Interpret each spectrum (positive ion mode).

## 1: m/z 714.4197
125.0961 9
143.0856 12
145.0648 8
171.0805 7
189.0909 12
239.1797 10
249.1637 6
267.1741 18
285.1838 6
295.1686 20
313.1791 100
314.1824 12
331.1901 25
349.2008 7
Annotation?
Ion formula probably C40H60NO10+. (p = 0.59). RT = 3.5 min.
Ranked candidates for C40H56O10 [M+NH4]+: 0.38 Clerocidin, CC1CCC2(C)C(C=O)=CCCC2C1(C)CC1OC2OC3(O)C(OC(CC4(C)C(C)CCC5(C)C(C=O)=CCCC54)C34CO4)OC2(O)C12CO2; 0.62 none of these
Peaks: 125.0961: C8H13O+; 143.0856: C11H11+; 145.0648: C10H9O+; 171.0805: C12H11O+; 189.0909: C12H13O2+; 239.1797: C18H23+; 249.1637: C19H21+; 267.1741: C19H23O+; 285.1838: C19H25O2+; 295.1686: C20H23O2+; 313.1791: C20H25O3+; 331.1901: C20H27O4+; 349.2008: C20H29O5+

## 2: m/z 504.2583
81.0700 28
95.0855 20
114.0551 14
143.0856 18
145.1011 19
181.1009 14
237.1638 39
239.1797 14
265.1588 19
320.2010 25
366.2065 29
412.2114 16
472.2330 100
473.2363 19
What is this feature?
Ion formula probably C27H38NO8+. (p = 0.82). RT = 3.6 min.
Peaks: 81.0700: C6H9+; 95.0855: C7H11+; 143.0856: C11H11+; 145.1011: C11H13+; 181.1009: C14H13+; 237.1638: C18H21+; 239.1797: C18H23+; 265.1588: C19H21O+; 320.2010: C22H26NO+; 366.2065: C23H28NO3+; 412.2114: C24H30NO5+ (C3H8O3 lost); 472.2330: C26H34NO7+ (CH4O lost)

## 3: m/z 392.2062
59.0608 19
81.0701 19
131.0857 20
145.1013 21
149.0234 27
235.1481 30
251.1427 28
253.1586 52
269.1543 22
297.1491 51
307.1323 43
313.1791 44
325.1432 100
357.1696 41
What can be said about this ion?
Likely COC(=O)C1(O)C=CCC2C3(C)CC(c4ccoc4)OC(=O)C3CCC21C (C21H26O6, [M+NH4]+). (p = 0.76). RT = 3.6 min.
Ranked candidates for C21H26O6 [M+NH4]+: 0.76 COC(=O)C1(O)C=CCC2C3(C)CC(c4ccoc4)OC(=O)C3CCC21C; 0.24 none of these
Peaks: 81.0701: C6H9+; 131.0857: C10H11+; 145.1013: C11H13+; 149.0234: C8H5O3+; 235.1481: C18H19+; 251.1427: C18H19O+; 253.1586: C18H21O+; 269.1543: C18H21O2+; 297.1491: C19H21O3+ (C2H9NO3 lost); 307.1323: C20H19O3+ (CH11NO3 lost); 313.1791: C20H25O3+ (CH5NO3 lost); 325.1432: C20H21O4+ (CH9NO2 lost); 357.1696: C21H25O5+ (H2O + NH3 lost)

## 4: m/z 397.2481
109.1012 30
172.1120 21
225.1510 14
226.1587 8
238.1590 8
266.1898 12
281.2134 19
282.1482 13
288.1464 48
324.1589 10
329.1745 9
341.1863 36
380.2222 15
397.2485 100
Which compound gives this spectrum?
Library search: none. Ranked ion formulas (unconfirmed): C24H33N2O3+, score 0.88. Top candidate: [M+H]+ of C24H32N2O3. If C24H33N2O3+: main product ions: 380.2222 C24H30NO3+, 341.1863 C20H25N2O3+, 324.1589 C20H22NO3+, 282.1482 C18H20NO2+, 266.1898 C19H24N+, 238.1590 C17H20N+, 226.1587 C16H20N+, 172.1120 C12H14N+, 109.1012 C8H13+. Losses from the precursor: NH3 to 380.2222, C4H8 to 341.1863. RT = 3.6 min

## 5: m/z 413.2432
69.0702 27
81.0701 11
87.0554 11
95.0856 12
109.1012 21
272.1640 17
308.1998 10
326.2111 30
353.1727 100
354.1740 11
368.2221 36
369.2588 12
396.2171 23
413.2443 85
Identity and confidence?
Ion formula probably C24H33N2O4+. (p = 0.89). RT = 3.7 min.
Peaks: 69.0702: C5H9+; 81.0701: C6H9+; 87.0554: C3H7N2O+; 95.0856: C7H11+; 109.1012: C8H13+; 272.1640: C17H22NO2+; 308.1998: C21H26NO+; 326.2111: C21H28NO2+ (C3H5NO2 lost); 353.1727: C22H25O4+ (C2H8N2 lost); 368.2221: C23H30NO3+ (CH3NO lost); 396.2171: C24H30NO4+ (NH3 lost); 413.2443: precursor

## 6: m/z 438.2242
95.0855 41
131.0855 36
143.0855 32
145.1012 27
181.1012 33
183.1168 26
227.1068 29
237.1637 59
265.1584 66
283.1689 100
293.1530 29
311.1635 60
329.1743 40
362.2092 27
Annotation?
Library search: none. No formula scored well. Fragments with one fitting formula: 145.1012 C11H13+, 143.0855 C11H11+, 131.0855 C10H11+, 95.0855 C7H11+. RT = 3.8 min

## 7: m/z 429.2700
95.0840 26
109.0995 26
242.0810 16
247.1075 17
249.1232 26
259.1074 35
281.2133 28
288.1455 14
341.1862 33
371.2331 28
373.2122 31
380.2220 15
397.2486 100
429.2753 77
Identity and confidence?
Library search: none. No formula scored well. RT = 3.8 min

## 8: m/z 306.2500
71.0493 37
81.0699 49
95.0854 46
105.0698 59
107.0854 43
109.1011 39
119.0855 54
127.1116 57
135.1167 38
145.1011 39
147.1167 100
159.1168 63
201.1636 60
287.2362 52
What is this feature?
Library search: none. No formula scored well. Fragments with one fitting formula: 109.1011 C8H13+, 105.0698 C8H9+, 95.0854 C7H11+, 81.0699 C6H9+, 71.0493 C4H7O+. RT = 3.8 min

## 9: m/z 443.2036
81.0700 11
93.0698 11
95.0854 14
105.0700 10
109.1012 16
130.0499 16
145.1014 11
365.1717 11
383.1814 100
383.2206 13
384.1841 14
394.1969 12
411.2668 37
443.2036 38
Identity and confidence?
Ion formula probably C23H32NaO7+. (p = 0.89). RT = 3.8 min.
Ranked candidates for C23H32O7 [M+Na]+: 0.11 CC(=O)OC1CC(C)C(C)(CCC2=CC(=O)OC2)C2CCCC3(CO3)C12OC(C)=O; 0.89 none of these
Peaks: 81.0700: C6H9+; 93.0698: C7H9+; 95.0854: C7H11+; 105.0700: C8H9+; 109.1012: C8H13+; 145.1014: C11H13+; 365.1717: C21H26NaO4+ (C2H6O3 lost); 383.1814: C21H28NaO5+ (C2H4O2 lost); 443.2036: precursor

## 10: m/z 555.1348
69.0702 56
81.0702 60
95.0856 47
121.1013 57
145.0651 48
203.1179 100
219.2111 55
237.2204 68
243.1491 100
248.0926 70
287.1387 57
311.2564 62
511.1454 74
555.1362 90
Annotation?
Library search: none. No formula scored well. Losses from the precursor: CO2 to 511.1454. Fragments with one fitting formula: 121.1013 C9H13+, 95.0856 C7H11+, 81.0702 C6H9+, 69.0702 C5H9+. RT = 3.9 min

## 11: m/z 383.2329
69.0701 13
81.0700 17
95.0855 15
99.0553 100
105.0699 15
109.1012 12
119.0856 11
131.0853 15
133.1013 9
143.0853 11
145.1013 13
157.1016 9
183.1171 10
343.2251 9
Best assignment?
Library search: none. Ranked ion formulas (unconfirmed): C23H31N2O3+, score 0.66. Top candidate: [M+H]+ of C23H30N2O3. If C23H31N2O3+: peaks explained: 343.2251 C22H31O3+, 183.1171 C14H15+, 157.1016 C12H13+, 145.1013 C11H13+, 143.0853 C11H11+, 133.1013 C10H13+, 131.0853 C10H11+, 119.0856 C9H11+, 109.1012 C8H13+, 105.0699 C8H9+, 99.0553 C4H7N2O+, 95.0855 C7H11+, 81.0700 C6H9+, 69.0701 C5H9+. RT = 3.9 min

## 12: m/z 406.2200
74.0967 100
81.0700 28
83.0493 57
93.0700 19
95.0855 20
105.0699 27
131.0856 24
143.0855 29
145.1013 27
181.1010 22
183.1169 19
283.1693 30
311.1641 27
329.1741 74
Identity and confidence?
Ion formula probably C22H32NO6+. This ion alone may not settle the call. (p = 0.65). RT = 4.0 min.
Peaks: 74.0967: C4H12N+; 81.0700: C6H9+; 83.0493: C5H7O+; 93.0700: C7H9+; 95.0855: C7H11+; 105.0699: C8H9+; 131.0856: C10H11+; 143.0855: C11H11+; 145.1013: C11H13+; 181.1010: C14H13+; 183.1169: C14H15+; 283.1693: C19H23O2+; 311.1641: C20H23O3+ (C2H9NO3 lost); 329.1741: C20H25O4+ (C2H7NO2 lost)

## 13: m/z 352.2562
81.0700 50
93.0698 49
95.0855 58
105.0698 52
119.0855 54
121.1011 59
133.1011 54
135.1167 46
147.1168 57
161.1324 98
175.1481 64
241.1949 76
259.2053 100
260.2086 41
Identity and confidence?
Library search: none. No formula scored well. Fragments with one fitting formula: 147.1168 C11H15+, 135.1167 C10H15+, 133.1011 C10H13+, 121.1011 C9H13+, 119.0855 C9H11+, 105.0698 C8H9+, 95.0855 C7H11+, 93.0698 C7H9+, 81.0700 C6H9+. RT = 4.0 min

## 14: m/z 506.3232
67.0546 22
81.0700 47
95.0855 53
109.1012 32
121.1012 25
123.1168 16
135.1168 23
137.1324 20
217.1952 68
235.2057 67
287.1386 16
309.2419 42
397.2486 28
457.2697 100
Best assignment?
Ion formula probably C25H49NO7P+. (p = 0.83). RT = 4.0 min.
Peaks: 67.0546: C5H7+; 81.0700: C6H9+; 95.0855: C7H11+; 109.1012: C8H13+; 121.1012: C9H13+; 123.1168: C9H15+; 135.1168: C10H15+; 137.1324: C10H17+; 217.1952: C16H25+; 235.2057: C16H27O+; 309.2419: C19H33O3+; 397.2486: C22H38O4P+; 457.2697: C24H42O6P+ (CH7NO lost)

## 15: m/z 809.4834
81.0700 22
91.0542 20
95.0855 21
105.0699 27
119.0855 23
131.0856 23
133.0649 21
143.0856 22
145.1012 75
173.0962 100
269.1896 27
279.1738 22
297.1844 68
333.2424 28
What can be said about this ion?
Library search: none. No formula scored well. Fragments with one fitting formula: 145.1012 C11H13+, 143.0856 C11H11+, 131.0856 C10H11+, 119.0855 C9H11+, 105.0699 C8H9+, 95.0855 C7H11+, 91.0542 C7H7+, 81.0700 C6H9+. Often a marker: 91.0542 (benzyl or tropylium); isomers are possible. RT = 4.0 min

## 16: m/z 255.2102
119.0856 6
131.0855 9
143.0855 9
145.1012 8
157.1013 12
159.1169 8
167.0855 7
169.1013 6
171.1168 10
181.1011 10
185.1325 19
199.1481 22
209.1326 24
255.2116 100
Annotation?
Composition C19H27+; not identified further. (p = 0.99). RT = 4.1 min.
Peaks: 119.0856: C9H11+; 131.0855: C10H11+; 143.0855: C11H11+; 145.1012: C11H13+; 157.1013: C12H13+ (C7H14 lost); 159.1169: C12H15+ (C7H12 lost); 169.1013: C13H13+ (C6H14 lost); 171.1168: C13H15+ (C6H12 lost); 185.1325: C14H17+ (C5H10 lost); 199.1481: C15H19+ (C4H8 lost); 255.2116: precursor

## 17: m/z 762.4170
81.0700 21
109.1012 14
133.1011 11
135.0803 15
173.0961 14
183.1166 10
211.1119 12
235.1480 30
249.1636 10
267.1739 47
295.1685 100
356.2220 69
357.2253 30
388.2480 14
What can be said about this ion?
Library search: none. No formula scored well. Fragments with one fitting formula: 133.1011 C10H13+, 109.1012 C8H13+, 81.0700 C6H9+. RT = 4.1 min

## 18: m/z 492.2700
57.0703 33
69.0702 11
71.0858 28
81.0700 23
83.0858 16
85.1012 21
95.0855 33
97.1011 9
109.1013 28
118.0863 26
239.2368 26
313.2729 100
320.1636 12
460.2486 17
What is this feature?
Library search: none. Ranked ion formulas (unconfirmed): C23H43NO8P+, score 0.19. Fragments with one fitting formula: 118.0863 C5H12NO2+, 109.1013 C8H13+, 97.1011 C7H13+, 95.0855 C7H11+, 85.1012 C6H13+, 83.0858 C6H11+, 81.0700 C6H9+, 71.0858 C5H11+, 69.0702 C5H9+, 57.0703 C4H9+. RT = 4.1 min

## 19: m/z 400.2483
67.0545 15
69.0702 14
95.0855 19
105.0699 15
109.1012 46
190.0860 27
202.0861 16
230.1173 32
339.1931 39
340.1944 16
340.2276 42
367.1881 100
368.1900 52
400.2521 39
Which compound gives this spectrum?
C24H34NO4+; most likely C24H33NO4 as [M+H]+. No structure assigned. (p = 0.75). RT = 4.2 min.
Ranked candidates for C24H33NO4 [M+H]+: 0.38 Spiramine A, C=C1C2CCC3(C4CC5C6(C)CCCC5(C(O4)N4CCOC46)C3C2)C1OC(C)=O; 0.08 C=C1CC23CCC1CC2C12CCCC4(C)C5OCCN5C1OC3C(OC(C)=O)C42; 0.54 none of these
Peaks: 67.0545: C5H7+; 69.0702: C5H9+; 95.0855: C7H11+; 105.0699: C8H9+; 109.1012: C8H13+; 190.0860: C11H12NO2+; 202.0861: C12H12NO2+; 230.1173: C14H16NO2+; 340.2276: C22H30NO2+ (C2H4O2 lost); 400.2521: precursor

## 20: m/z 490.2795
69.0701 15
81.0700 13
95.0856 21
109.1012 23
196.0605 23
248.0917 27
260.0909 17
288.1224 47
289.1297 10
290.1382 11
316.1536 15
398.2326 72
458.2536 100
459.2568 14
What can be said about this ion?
C27H40NO7+; most likely C27H39NO7 as [M+H]+. No structure assigned. (p = 0.74). RT = 4.2 min.
Peaks: 69.0701: C5H9+; 81.0700: C6H9+; 95.0856: C7H11+; 109.1012: C8H13+; 196.0605: C9H10NO4+; 248.0917: C13H14NO4+; 260.0909: C14H14NO4+; 288.1224: C16H18NO4+; 289.1297: C13H21O7+; 290.1382: C16H20NO4+; 316.1536: C18H22NO4+; 398.2326: C24H32NO4+ (C3H8O3 lost); 458.2536: C26H36NO6+ (CH4O lost)

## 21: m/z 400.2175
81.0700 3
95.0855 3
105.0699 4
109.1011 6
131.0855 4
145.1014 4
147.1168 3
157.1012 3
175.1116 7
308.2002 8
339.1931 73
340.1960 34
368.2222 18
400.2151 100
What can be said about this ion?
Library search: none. No formula scored well. Fragments with one fitting formula: 145.1014 C11H13+, 109.1011 C8H13+, 105.0699 C8H9+. RT = 4.2 min

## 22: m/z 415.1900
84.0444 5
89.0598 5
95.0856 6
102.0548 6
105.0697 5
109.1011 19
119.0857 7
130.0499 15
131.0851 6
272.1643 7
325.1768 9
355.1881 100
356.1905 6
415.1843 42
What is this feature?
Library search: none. Ranked ion formulas (unconfirmed): C19H31N2O6S+, score 0.13. Fragments with one fitting formula: 131.0851 C10H11+, 130.0499 C5H8NO3+, 119.0857 C9H11+, 109.1011 C8H13+, 105.0697 C8H9+, 102.0548 C4H8NO2+, 95.0856 C7H11+, 89.0598 C4H9O2+, 84.0444 C4H6NO+. RT = 4.3 min

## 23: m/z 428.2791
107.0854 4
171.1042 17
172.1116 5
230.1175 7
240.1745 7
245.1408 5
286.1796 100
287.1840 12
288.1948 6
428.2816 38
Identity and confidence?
C26H38NO4+; most likely C26H37NO4 as [M+H]+. No structure assigned. (p = 0.80). RT = 4.3 min.
Peaks: 107.0854: C8H11+; 171.1042: C12H13N+•; 172.1116: C12H14N+; 230.1175: C14H16NO2+; 240.1745: C17H22N+; 286.1796: C18H24NO2+; 288.1948: C18H26NO2+; 428.2816: precursor

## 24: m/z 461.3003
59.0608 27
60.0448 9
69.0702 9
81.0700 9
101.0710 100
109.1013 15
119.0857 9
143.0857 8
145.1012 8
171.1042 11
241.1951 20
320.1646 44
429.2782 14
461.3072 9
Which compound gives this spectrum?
C26H41N2O5+; most likely C26H40N2O5 as [M+H]+. No structure assigned. Class: Carboxylic acids and derivatives. This scan alone may not settle the call. (p = 0.78). RT = 4.3 min.
Ranked candidates for C26H40N2O5 [M+H]+: 0.15 CCC=CCC=CCC=CCC=CCC=CCCCC(=O)NCC(=O)NC(C(=O)O)C(C)O (in silico); 0.85 none of these
Peaks: 59.0608: C2H7N2+; 60.0448: C2H6NO+; 69.0702: C5H9+; 81.0700: C6H9+; 101.0710: C4H9N2O+; 109.1013: C8H13+; 119.0857: C9H11+; 143.0857: C11H11+; 145.1012: C11H13+; 171.1042: C12H13N+•; 241.1951: C18H25+

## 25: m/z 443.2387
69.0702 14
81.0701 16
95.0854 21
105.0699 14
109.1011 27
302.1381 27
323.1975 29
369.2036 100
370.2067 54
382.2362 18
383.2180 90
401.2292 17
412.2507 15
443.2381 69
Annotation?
Ion formula probably C24H36NaO6+. (p = 0.61). RT = 4.3 min.
Peaks: 69.0702: C5H9+; 81.0701: C6H9+; 95.0854: C7H11+; 105.0699: C8H9+; 109.1011: C8H13+; 323.1975: C20H28NaO2+; 369.2036: C21H30NaO4+ (C3H6O2 lost); 382.2362: C21H34O6+•; 383.2180: C22H32NaO4+ (C2H4O2 lost); 401.2292: C22H34NaO5+ (C2H2O lost); 443.2381: precursor

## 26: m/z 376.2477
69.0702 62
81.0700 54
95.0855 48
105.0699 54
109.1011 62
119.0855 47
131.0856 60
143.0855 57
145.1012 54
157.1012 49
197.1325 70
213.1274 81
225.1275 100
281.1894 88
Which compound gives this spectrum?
Composition C22H34NO4+; not identified further. (p = 0.97). RT = 4.4 min.
Peaks: 69.0702: C5H9+; 81.0700: C6H9+; 95.0855: C7H11+; 105.0699: C8H9+; 109.1011: C8H13+; 119.0855: C9H11+; 131.0856: C10H11+; 143.0855: C11H11+; 145.1012: C11H13+; 157.1012: C12H13+; 197.1325: C15H17+; 213.1274: C15H17O+; 281.1894: C20H25O+ (C2H9NO3 lost)

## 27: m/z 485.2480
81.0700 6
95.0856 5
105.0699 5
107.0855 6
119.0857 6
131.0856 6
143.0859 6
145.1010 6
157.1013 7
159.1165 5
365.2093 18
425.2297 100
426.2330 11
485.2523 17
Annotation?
C26H38NaO7+; most likely C26H38O7 as [M+Na]+. No structure assigned. This ion alone may not settle the call. (p = 0.88). RT = 4.5 min.
Peaks: 81.0700: C6H9+; 95.0856: C7H11+; 105.0699: C8H9+; 107.0855: C8H11+; 119.0857: C9H11+; 131.0856: C10H11+; 143.0859: C11H11+; 145.1010: C11H13+; 157.1013: C12H13+; 159.1165: C12H15+; 425.2297: C24H34NaO5+ (C2H4O2 lost); 485.2523: precursor

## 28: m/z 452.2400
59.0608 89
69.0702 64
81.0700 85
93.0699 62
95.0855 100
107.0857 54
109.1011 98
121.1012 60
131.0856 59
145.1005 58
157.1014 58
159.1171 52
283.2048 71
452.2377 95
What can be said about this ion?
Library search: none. No formula scored well. Fragments with one fitting formula: 159.1171 C12H15+, 157.1014 C12H13+, 145.1005 C11H13+, 131.0856 C10H11+, 121.1012 C9H13+, 109.1011 C8H13+, 107.0857 C8H11+, 95.0855 C7H11+, 93.0699 C7H9+, 81.0700 C6H9+, 69.0702 C5H9+, 59.0608 C2H7N2+. RT = 4.5 min

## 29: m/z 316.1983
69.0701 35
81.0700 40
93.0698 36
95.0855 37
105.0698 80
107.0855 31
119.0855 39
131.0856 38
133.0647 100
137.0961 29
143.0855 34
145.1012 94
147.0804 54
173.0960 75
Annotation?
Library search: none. No formula scored well. Fragments with one fitting formula: 145.1012 C11H13+, 131.0856 C10H11+, 119.0855 C9H11+, 107.0855 C8H11+, 105.0698 C8H9+, 95.0855 C7H11+, 93.0698 C7H9+, 81.0700 C6H9+, 69.0701 C5H9+. RT = 4.6 min

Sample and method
Source given for the study: environmental samples
Instrument: Q Exactive
Preparation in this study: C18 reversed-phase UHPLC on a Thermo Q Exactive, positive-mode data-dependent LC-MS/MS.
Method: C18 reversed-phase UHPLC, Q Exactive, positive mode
Data set: EMP 500 Metabolomics
